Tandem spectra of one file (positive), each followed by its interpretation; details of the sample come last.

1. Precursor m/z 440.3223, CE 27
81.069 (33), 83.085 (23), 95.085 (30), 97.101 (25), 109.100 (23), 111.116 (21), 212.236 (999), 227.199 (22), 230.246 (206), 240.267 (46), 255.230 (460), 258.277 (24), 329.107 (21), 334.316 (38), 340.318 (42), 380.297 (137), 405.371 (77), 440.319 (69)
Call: The ion is C27H44NaO3+. What was isolated is the M+1 isotope of that ion. The spectrum may be mixed. tR 7.7 min.

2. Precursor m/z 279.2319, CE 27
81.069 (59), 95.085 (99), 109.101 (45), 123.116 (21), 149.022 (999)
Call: The ion is C18H31O2+. Much of the strong signal is not assigned to this ion. The spectrum may be mixed. tR 7.8 min.

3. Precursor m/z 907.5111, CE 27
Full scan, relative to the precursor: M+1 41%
76.982 (49), 95.085 (65, C7H11+), 95.886 (47), 108.852 (48), 134.035 (50), 155.842 (55), 213.941 (47), 283.011 (57, C8H13O7P2+), 334.811 (52), 337.271 (999, C21H37O3+), 409.015 (57), 409.064 (80), 625.223 (57)
Call: Tentative composition C45H81O14P2+. tR 7.8 min.
Chance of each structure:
  CCCCCC=CCC=CCCCCCCCC(=O)OCC(O)COP(=O)(O)OCC(O)COP(=O)(O)OCC(O)COC(=O)CCCCCCCC=CCC=CCCCCC as [M+H-H2O]+: 13%
  CCCCCCCCC=CCCCCCCCC(=O)OCC(COP(=O)(O)OC1C(O)C(O)C(O)C(OP(=O)(O)O)C1O)OC(=O)CCCCCCCC=CCCCCCCCC as [M+H-2H2O]+: 6%
  CCCCCC=CCC=CCCCCCCCC(=O)OC(COC(=O)CCCCCCCCCCCCCCCCC)COP(=O)(O)OC1C(O)C(O)C(O)C(OP(=O)(O)O)C1O as [M+H-2H2O]+: 4%
  not listed: 77%

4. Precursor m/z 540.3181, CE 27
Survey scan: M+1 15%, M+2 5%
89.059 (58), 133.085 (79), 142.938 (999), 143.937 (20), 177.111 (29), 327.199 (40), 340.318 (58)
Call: Low-mass fragments fit 133.085 C6H13O3+, 89.059 C4H9O2+. tR 7.7 min.

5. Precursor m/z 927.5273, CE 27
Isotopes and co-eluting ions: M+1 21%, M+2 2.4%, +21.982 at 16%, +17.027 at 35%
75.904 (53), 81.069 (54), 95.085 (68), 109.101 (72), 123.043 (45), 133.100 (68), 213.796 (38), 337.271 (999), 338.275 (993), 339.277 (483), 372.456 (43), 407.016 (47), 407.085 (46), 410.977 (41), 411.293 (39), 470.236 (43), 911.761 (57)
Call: Tentative composition C45H83O15P2+. What was isolated is the M+2 isotope of that ion. tR 7.8 min.

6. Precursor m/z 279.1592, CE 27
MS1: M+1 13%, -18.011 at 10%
81.069 (57, C6H9+), 95.085 (51, C7H11+), 109.101 (29), 149.022 (999, C8H5O3+)
Call: Likely formula C16H22O4 ([M+H]+, ion C16H23O4+). Class: Benzene and substituted derivatives. tR 7.7 min.
Chance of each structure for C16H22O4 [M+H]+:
  Dibutyl phthalate, CCCCOC(=O)c1ccccc1C(=O)OCCCC: 30%
  Diisobutyl phthalate, CC(C)COC(=O)c1ccccc1C(=O)OCC(C)C: 7%
  MEHP, CCCCC(CC)COC(=O)c1ccccc1C(=O)O: 5%
  not listed: 58%

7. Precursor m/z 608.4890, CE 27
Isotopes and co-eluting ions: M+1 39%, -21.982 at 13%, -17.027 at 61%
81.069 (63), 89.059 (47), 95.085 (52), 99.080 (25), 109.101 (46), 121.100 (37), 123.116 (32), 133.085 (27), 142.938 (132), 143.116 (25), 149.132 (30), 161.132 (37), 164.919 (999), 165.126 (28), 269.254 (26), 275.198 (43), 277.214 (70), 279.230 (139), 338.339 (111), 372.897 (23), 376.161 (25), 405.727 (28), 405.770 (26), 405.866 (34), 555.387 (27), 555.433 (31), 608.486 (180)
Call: Tentative composition C36H66NO6+. This scan alone may not settle the call. Much of the strong signal is not assigned to this ion. tR 7.7 min.

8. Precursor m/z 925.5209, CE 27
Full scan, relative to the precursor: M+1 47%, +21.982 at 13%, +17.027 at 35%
81.069 (44, C6H9+), 95.085 (49, C7H11+), 109.101 (25), 263.235 (21), 337.271 (999, C21H37O3+)
Call: Likely DLCL 36:4, CCCCCC=CC=CCCCCCCCCC(=O)OCC(O)COP(=O)(O)OCC(O)COP(=O)(O)OCC(O)COC(=O)CCCCCCCCC=CC=CCCCCC or a close isomer (C45H82O15P2, [M+H]+). Class: Glycerophospholipids. tR 7.8 min.
Chance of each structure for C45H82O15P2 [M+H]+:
  DLCL 36:4, CCCCCC=CC=CCCCCCCCCC(=O)OCC(O)COP(=O)(O)OCC(O)COP(=O)(O)OCC(O)COC(=O)CCCCCCCCC=CC=CCCCCC: 40%
  not listed: 60%

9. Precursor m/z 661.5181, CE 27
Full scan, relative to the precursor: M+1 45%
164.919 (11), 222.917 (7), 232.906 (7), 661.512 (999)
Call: Tentative composition C39H69N2O6+. This scan alone may not settle the call. tR 7.7 min.

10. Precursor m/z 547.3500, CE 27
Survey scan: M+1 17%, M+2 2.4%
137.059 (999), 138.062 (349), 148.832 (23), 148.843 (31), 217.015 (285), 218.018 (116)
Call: Likely formula C28H48O7S ([M+NH4]+, ion C28H52NO7S+). What was isolated is the M+1 isotope of that ion. tR 7.8 min.

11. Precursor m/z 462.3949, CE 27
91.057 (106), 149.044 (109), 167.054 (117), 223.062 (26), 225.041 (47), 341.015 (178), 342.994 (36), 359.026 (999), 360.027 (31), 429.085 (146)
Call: Likely siloxane background ion. The spectrum may be mixed. tR 7.7 min.

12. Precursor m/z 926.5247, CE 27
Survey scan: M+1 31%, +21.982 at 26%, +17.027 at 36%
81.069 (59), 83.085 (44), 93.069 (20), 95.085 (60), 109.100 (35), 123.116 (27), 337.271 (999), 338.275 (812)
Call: Tentatively DLCL 36:4, CCCCCC=CC=CCCCCCCCCC(=O)OCC(O)COP(=O)(O)OCC(O)COP(=O)(O)OCC(O)COC(=O)CCCCCCCCC=CC=CCCCCC or a related isomer (C45H82O15P2, [M+H]+). Class: Glycerophospholipids. What was isolated is the M+1 isotope of that ion. tR 7.7 min.

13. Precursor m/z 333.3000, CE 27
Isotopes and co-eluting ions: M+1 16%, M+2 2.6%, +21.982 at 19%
83.085 (82, C6H11+), 85.101 (999, C6H13+), 93.079 (93), 97.100 (90, C7H13+), 117.090 (241, C6H13O2+), 125.018 (85), 131.017 (85), 170.221 (98), 206.955 (86), 315.826 (92)
Call: Likely formula C19H40O4 ([M+H]+, ion C19H41O4+). tR 7.7 min.
Chance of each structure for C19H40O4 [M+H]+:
  1-[1-(1-decoxypropan-2-yloxy)propan-2-yloxy]propan-2-ol, CCCCCCCCCCOCC(C)OCC(C)OCC(C)O: 7%
  2-[2-(2-tridecoxyethoxy)ethoxy]ethanol, CCCCCCCCCCCCCOCCOCCOCCO: 3%
  not listed: 90%

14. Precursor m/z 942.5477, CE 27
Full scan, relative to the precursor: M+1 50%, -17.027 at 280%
95.085 (27), 337.271 (999, C21H37O3+)
Call: Tentative composition C45H86NO15P2+. This ion alone may not settle the call. tR 7.8 min.

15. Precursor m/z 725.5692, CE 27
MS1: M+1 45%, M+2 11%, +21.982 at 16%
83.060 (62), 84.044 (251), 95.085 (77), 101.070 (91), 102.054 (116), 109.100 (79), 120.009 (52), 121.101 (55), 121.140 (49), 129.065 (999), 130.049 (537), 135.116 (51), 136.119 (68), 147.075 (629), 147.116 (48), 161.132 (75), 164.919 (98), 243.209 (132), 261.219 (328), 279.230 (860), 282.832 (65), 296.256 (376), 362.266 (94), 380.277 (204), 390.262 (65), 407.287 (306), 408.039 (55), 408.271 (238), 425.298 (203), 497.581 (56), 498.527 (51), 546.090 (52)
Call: Candidate ion formulas, none certain: C41H77N2O8+ 0.40. Low-mass fragments fit 161.132 C12H17+, 147.075 C5H11N2O3+, 135.116 C10H15+, 130.049 C5H8NO3+, 129.065 C5H9N2O2+, 121.101 C9H13+, 109.100 C8H13+, 102.054 C4H8NO2+, 101.070 C4H9N2O+, 95.085 C7H11+, 84.044 C4H6NO+, 83.060 C4H7N2+. tR 7.7 min.

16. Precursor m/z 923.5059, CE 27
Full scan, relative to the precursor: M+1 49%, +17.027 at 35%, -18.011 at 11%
81.069 (71, C6H9+), 95.085 (76, C7H11+), 109.100 (92, C8H13+), 121.100 (54, C9H13+), 123.116 (59, C9H15+), 128.865 (33), 133.100 (42, C10H13+), 143.162 (34), 147.116 (43, C11H15+), 148.871 (34), 161.131 (50, C12H17+), 164.920 (42), 220.844 (34), 281.109 (41), 335.255 (999, C21H35O3+), 337.271 (979, C21H37O3+), 407.034 (41, C14H16O12P+), 463.482 (39), 507.002 (44), 517.062 (40), 531.514 (43), 620.530 (52), 637.175 (43), 709.193 (39), 822.676 (45)
Call: Likely formula C45H80O15P2 ([M+H]+, ion C45H81O15P2+). Class: Glycerophospholipids. tR 7.8 min.
Chance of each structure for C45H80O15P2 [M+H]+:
  CCC=CC=CC=CCCCCCCCCCC(=O)OCC(O)COP(=O)(O)OCC(O)COP(=O)(O)OCC(O)COC(=O)CCCCCCCCC=CC=CCCCCC: 30%
  not listed: 70%

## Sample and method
Organism or sample type: Helicoverpa armigera
MS platform: Thermo Fusion Tribrid Orbitrap
Method: positive mode
Medium: artificial diet
Material: whole larvae
Treatment: artificial diet (control)
Time: late response (48 h)
Sample: sample source: Late
Dataset: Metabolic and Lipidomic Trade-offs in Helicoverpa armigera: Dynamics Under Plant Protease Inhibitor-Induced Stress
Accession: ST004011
